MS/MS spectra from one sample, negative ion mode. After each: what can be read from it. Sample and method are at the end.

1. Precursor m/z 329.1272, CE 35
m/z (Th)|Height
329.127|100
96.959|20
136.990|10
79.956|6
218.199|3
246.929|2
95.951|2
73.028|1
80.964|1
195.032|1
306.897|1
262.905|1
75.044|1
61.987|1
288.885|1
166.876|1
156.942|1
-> C12H25O8S-; most likely C12H26O8S as [M-H]-. No structure assigned. Eluted at 1.5 min.

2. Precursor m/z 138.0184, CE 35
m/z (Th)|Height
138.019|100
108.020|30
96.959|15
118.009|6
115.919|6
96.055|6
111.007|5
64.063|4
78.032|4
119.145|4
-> Precursor loses HCN to 111.007. By mass alone: 108.020 C4H2N3O-. No confident formula. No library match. Eluted at 2.2 min.

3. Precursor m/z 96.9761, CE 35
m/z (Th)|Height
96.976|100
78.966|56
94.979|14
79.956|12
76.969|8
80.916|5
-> Likely inorganic or metal-containing ion. (p = 0.80) The spectrum may be mixed. Eluted at 3.0 min.

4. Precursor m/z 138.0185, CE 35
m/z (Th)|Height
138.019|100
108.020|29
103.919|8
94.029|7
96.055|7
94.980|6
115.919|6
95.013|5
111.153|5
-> Precursor loses HNCO to 95.013, CO2 to 94.029. By mass alone: 108.020 C4H2N3O-. No confident formula. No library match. Eluted at 4.3 min.

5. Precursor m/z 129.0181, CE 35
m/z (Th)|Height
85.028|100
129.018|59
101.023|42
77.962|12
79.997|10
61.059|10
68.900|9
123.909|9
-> Precursor loses CO to 101.023, CO2 to 85.028. No confident formula. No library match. Eluted at 5.1 min.

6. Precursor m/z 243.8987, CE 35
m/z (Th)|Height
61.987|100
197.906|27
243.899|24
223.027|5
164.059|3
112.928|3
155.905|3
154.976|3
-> Likely inorganic or metal-containing ion. (p = 0.65). Eluted at 5.4 min.

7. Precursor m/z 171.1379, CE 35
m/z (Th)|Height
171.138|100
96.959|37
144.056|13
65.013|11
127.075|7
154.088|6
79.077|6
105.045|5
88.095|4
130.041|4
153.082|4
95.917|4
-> No confident formula. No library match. The spectrum may be mixed. Eluted at 6.8 min.

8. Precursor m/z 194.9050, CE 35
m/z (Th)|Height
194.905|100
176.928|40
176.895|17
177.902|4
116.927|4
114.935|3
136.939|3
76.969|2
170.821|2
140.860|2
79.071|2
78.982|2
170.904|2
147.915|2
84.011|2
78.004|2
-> Likely inorganic or metal-containing ion. (p = 0.80). Eluted at 7.6 min.

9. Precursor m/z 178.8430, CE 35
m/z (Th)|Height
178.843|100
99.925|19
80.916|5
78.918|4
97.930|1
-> Likely inorganic or metal-containing ion. (p = 0.80). Eluted at 8.6 min.

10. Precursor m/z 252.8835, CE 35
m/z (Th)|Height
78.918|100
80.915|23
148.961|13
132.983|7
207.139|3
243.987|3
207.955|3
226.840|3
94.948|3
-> Likely inorganic or metal-containing ion. (p = 0.65). Eluted at 9.0 min.

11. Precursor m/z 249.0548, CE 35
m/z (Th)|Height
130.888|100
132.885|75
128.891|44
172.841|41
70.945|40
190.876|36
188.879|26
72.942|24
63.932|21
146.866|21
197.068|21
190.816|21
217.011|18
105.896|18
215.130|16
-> Ion formula probably C8H13N2O5S-. Eluted at 10.0 min.

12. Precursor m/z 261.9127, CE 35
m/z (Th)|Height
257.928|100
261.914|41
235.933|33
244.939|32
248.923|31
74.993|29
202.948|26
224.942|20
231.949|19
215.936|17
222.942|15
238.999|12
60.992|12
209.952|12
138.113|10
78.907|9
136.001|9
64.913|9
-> Likely inorganic or metal-containing ion. (p = 0.80). Eluted at 11.5 min.

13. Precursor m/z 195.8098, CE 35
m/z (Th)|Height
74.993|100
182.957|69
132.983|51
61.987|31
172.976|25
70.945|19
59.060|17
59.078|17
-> Likely inorganic or metal-containing ion. (p = 0.65). Eluted at 12.4 min.

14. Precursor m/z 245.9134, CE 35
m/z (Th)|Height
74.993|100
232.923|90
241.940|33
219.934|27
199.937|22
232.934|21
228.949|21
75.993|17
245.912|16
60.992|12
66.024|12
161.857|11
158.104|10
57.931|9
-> Likely inorganic or metal-containing ion. (p = 0.80). Eluted at 12.7 min.

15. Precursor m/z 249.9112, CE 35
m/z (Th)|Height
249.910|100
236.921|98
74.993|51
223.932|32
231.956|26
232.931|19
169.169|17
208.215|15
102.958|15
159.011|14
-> Likely inorganic or metal-containing ion. (p = 0.65). Eluted at 13.7 min.

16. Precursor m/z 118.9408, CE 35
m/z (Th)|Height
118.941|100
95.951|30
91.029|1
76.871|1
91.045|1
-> Likely inorganic or metal-containing ion. (p = 0.65). Eluted at 15.1 min.

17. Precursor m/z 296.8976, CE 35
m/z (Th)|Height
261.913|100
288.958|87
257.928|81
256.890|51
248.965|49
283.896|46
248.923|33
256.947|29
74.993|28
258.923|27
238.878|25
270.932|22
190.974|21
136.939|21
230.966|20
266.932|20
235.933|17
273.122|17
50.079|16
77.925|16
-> Likely inorganic or metal-containing ion. (p = 0.80). Eluted at 15.7 min.

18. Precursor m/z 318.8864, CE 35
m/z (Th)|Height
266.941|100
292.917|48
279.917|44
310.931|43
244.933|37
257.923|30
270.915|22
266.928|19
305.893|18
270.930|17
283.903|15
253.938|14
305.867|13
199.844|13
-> Likely inorganic or metal-containing ion. (p = 0.80). Eluted at 15.8 min.

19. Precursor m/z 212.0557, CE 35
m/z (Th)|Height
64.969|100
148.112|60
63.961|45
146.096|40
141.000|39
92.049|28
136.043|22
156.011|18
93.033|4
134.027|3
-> Ion formula probably C9H10NO5-. The call may need more than this one scan. The spectrum may be mixed. Eluted at 16.1 min.

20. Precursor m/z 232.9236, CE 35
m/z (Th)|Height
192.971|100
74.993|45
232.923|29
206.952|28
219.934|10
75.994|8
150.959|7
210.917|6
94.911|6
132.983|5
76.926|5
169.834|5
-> Likely inorganic or metal-containing ion. (p = 0.80). Eluted at 17.1 min.

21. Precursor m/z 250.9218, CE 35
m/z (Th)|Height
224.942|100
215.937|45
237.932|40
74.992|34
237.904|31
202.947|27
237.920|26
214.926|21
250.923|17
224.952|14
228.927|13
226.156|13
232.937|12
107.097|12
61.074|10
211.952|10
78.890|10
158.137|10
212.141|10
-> Likely inorganic or metal-containing ion. (p = 0.80). Eluted at 17.9 min.

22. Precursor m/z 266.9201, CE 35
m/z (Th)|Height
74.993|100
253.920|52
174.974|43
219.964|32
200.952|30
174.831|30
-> Likely inorganic or metal-containing ion. (p = 0.65). Eluted at 18.6 min.

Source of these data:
Mass spectrometer: Q Exactive
Study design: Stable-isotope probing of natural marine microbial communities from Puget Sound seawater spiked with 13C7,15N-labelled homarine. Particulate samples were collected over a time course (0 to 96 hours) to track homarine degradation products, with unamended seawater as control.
Run type: blank
Method: HILIC negative mode DDA
Data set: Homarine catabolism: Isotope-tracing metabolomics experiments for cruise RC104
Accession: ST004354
